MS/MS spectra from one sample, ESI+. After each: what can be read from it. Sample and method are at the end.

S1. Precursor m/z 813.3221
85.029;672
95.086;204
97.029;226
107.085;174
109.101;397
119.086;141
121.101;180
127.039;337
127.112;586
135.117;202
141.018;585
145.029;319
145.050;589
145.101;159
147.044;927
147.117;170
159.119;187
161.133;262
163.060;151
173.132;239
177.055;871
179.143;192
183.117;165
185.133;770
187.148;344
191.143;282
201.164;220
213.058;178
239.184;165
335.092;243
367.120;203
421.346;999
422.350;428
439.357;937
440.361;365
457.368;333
By mass alone: 173.132 C13H17+, 161.133 C12H17+, 109.101 C8H13+, 95.086 C7H11+, 85.029 C4H5O2+. It comes off at 234 s.

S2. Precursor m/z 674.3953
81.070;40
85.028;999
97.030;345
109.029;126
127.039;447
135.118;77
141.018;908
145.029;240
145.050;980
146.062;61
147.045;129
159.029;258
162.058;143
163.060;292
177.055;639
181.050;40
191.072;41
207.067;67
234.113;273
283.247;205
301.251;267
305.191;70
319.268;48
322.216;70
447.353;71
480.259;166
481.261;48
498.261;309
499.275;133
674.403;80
Fragments: 145.050 C6H9O4+, 85.028 C4H5O2+. Best ion formula, uncertain: C30H60NO15+. Confidence 0.57. It comes off at 218 s.

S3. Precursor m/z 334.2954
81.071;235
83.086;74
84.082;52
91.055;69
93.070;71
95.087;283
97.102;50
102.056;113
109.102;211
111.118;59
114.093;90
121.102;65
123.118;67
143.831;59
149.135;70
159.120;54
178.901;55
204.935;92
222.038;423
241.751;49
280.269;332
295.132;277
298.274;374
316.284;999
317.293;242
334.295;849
Neutral losses: H2O to 316.284, 2 H2O to 298.274. Fragment formulas: 316.284 C18H38NO3+, 298.274 C18H36NO2+, 95.087 C7H11+, 81.071 C6H9+. Ion C18H40NO4+, likely [M+H]+ of C18H39NO4; structure open. Confidence 0.72. It comes off at 270 s.

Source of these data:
Organism or sample type: Zea mays with Bacillus subtilis
MS platform: Q-Exactive
Preparation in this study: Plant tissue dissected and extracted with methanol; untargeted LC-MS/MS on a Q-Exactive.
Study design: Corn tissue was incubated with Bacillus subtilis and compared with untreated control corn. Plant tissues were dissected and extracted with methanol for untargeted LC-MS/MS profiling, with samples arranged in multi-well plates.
Sample metadata: treatment: Bacillus subtilis inoculation; material: corn plant tissue; extract: methanol
Title: Corn-Bacillus Interaction V
